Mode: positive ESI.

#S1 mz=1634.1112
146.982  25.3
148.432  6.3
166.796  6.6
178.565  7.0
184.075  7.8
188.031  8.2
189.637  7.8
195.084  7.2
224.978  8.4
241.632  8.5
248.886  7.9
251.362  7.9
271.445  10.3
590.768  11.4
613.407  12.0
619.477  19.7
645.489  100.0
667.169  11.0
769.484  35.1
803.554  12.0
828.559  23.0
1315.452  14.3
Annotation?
Tentative composition C92H160N2NaO16P2+. This ion alone may not settle the call. Some main peaks are unassigned, so the spectrum may be mixed. It comes off at 470 s. Collision energy 27.5.

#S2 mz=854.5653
86.097  19.6 <C5H12N+>
91.949  18.0
91.955  12.7
146.982  42.4 <C2H5NaO4P+>
184.074  100.0
649.520  10.0
671.501  40.1
795.481  9.3
Identity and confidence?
Tentative composition C48H82NNaO8P+. (p = 0.75). It comes off at 470 s. Collision energy 27.5.

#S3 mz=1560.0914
146.982  16.8
180.137  2.1
184.074  100.0 <C5H15NO4P+>
198.089  3.3
216.913  2.1
237.782  2.6
293.828  2.4
365.582  3.0
573.496  3.3
595.470  17.8
619.475  4.0
621.488  17.6
719.468  6.1
745.481  5.0
778.545  5.0
804.559  5.4
888.407  3.9
984.696  4.5
1269.257  3.1
What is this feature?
Likely the lipid PC 36:5 (C44H78NO8P, [2M+H]+). This ion alone may not settle the call. (p = 0.86). It comes off at 472 s. Collision energy 27.5.

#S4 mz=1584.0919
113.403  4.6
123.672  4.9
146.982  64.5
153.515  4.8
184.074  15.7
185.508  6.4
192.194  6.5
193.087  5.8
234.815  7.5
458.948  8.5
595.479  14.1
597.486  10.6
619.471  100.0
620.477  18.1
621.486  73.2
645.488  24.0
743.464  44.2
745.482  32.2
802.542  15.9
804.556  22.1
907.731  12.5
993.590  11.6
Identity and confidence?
The ion is C90H157N2O16P2+. This ion alone may not settle the call. Some main peaks are unassigned, so the spectrum may be mixed. It comes off at 473 s. Collision energy 27.5.

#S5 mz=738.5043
91.950  6.8
91.955  2.4
184.074  100.0 <C5H15NO4P+>
441.108  2.0
447.703  2.4
500.813  2.2
673.094  2.1
What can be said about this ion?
Ion C41H73NO8P+, likely [M+H]+ of C41H72NO8P; structure open. Likely class: Glycerophospholipids. (p = 0.82) The spectrum may be mixed. It comes off at 474 s. Collision energy 27.5.

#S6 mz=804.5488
67.055  2.7
69.054  3.1
81.070  4.6 <C6H9+>
86.097  36.0 <C5H12N+>
91.952  3.0
95.086  4.5 <C7H11+>
123.117  2.2
146.982  100.0 <C2H5NaO4P+>
184.074  33.2
263.238  2.7
465.240  5.0
599.507  18.5
621.487  55.1
745.479  8.4 <C41H71NaO8P+>
804.549  2.7 <C44H80NNaO8P+ precursor>
What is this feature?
Tentative composition C44H80NNaO8P+. Likely class: Glycerophospholipids. (p = 0.62). It comes off at 476 s. Collision energy 27.5.

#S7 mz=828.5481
67.055  2.1
81.070  4.2 <C6H9+>
86.097  43.2 <C5H12N+>
91.055  2.2
91.952  13.0
95.086  2.7
119.086  2.6
121.102  2.3
146.982  83.4 <C2H5NaO4P+>
184.074  25.5
337.274  5.1
339.291  4.0
489.244  2.8
623.510  8.6
645.487  100.0
769.478  12.2 <C43H71NaO8P+>
Annotation?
Ion C46H80NNaO8P+, likely [M+Na]+ of C46H80NO8P; structure open. Likely class: Glycerophospholipids. (p = 0.81). It comes off at 476 s. Collision energy 27.5.

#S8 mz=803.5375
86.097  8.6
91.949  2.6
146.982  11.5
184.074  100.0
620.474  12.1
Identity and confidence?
The ion is C44H78NNaO8P+. Likely class: Glycerophospholipids. What was isolated is the M+1 isotope of that ion. (p = 0.95) The spectrum may be mixed. It comes off at 476 s. Collision energy 27.5.

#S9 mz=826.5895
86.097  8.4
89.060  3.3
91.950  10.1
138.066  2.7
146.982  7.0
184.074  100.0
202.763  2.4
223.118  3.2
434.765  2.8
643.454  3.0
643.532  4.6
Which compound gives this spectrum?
Tentatively the lipid PC 38:5;O (C46H82NO9P, [M+H]+). What was isolated is the M+2 isotope of that ion. (p = 0.64). It comes off at 477 s. Collision energy 27.5.

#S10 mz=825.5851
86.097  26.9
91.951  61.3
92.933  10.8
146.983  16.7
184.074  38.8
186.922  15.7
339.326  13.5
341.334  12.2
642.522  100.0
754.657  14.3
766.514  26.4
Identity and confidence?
Likely the lipid PC 38:5;O (C46H82NO9P, [M+H]+). What was isolated is the M+1 isotope of that ion. (p = 0.76). It comes off at 477 s. Collision energy 27.5.

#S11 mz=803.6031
86.097  9.6 <C5H12N+>
91.952  2.2
125.000  2.2
146.982  15.5
184.074  100.0 <C5H15NO4P+>
620.474  10.4
What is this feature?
Tentatively the lipid SM 42:7;O2 (C47H83N2O6P, [M+H]+). (p = 0.61). It comes off at 479 s. Collision energy 27.5.

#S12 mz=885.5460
67.054  12.1 <C5H7+>
69.070  13.1 <C5H9+>
78.882  7.9
79.054  9.3 <C6H7+>
81.070  25.2 <C6H9+>
83.086  12.8 <C6H11+>
89.060  13.7
91.949  31.2
91.955  14.4
93.070  12.0 <C7H9+>
95.086  22.1 <C7H11+>
105.070  17.1 <C8H9+>
107.086  12.7 <C8H11+>
109.102  9.6 <C8H13+>
110.004  9.5
121.102  17.4 <C9H13+>
131.086  9.3 <C10H11+>
184.074  17.9 <C9H12O4+•>
265.254  11.0 <C18H33O+>
269.227  32.8 <C20H29+>
287.237  19.8 <C20H31O+>
309.280  14.2 <C20H37O2+>
339.290  100.0 <C21H39O3+>
343.264  15.6 <C23H35O2+>
364.825  11.0
438.430  9.5
597.464  12.5 <C35H66O5P+>
625.520  40.5
855.721  10.7
Which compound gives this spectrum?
Likely the lipid PI 38:5 (C47H81O13P, [M+H]+). (p = 0.83). It comes off at 483 s. Collision energy 27.5.

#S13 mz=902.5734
89.060  100.0
91.954  87.6
226.112  35.0
309.278  61.4 <C20H37O2+>
What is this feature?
Tentative composition C47H85NO13P+. This ion alone may not settle the call. (p = 0.78). It comes off at 483 s. Collision energy 27.5.

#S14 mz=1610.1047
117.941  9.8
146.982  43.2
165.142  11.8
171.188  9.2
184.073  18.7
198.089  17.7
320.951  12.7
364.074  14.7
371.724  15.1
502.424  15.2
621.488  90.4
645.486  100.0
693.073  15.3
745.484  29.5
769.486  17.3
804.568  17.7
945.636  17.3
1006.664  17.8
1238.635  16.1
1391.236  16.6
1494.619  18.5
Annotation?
Tentative composition C90H160N2NaO16P2+. This ion alone may not settle the call. Some main peaks are unassigned, so the spectrum may be mixed. It comes off at 483 s. Collision energy 27.5.

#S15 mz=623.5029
57.070  31.4 <C4H9+>
67.055  50.3 <C5H7+>
69.070  19.7 <C5H9+>
71.086  19.8 <C5H11+>
79.054  19.1 <C6H7+>
81.070  61.6 <C6H9+>
83.086  32.9 <C6H11+>
85.101  30.8 <C6H13+>
91.054  46.2 <C7H7+>
91.948  37.3
91.954  100.0
93.070  40.6 <C7H9+>
95.086  87.4 <C7H11+>
97.101  17.2 <C7H13+>
105.070  15.5 <C8H9+>
109.102  27.9 <C8H13+>
117.070  23.4 <C9H9+>
119.086  28.4 <C9H11+>
123.117  18.4 <C9H15+>
129.000  15.3
131.086  21.4 <C10H11+>
133.102  17.6 <C10H13+>
147.118  16.9 <C11H15+>
209.929  15.2
256.282  17.9
337.276  21.2 <C21H37O3+>
399.671  18.9
496.569  17.9
Annotation?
The ion is C41H67O4+. Likely class: Glycerolipids. This scan alone may not settle the call. (p = 0.97). It comes off at 484 s. Collision energy 27.5.

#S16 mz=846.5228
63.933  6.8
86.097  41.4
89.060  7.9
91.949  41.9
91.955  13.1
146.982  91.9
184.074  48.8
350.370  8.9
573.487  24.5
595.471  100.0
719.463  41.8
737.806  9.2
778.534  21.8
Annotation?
Fragments with one fitting formula: 89.060 C4H9O2+, 86.097 C5H12N+. It comes off at 484 s. Collision energy 27.5.

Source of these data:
Source: Mus musculus
Instrument: Thermo Q Exactive Orbitrap
Sample metadata: material: blood plasma; treatment: vehicle; medium: control diet; chromatography: Reversed phase; Thermo Acclaim C30 (150 x 2.1mm,3um); sample source: Plasma
Data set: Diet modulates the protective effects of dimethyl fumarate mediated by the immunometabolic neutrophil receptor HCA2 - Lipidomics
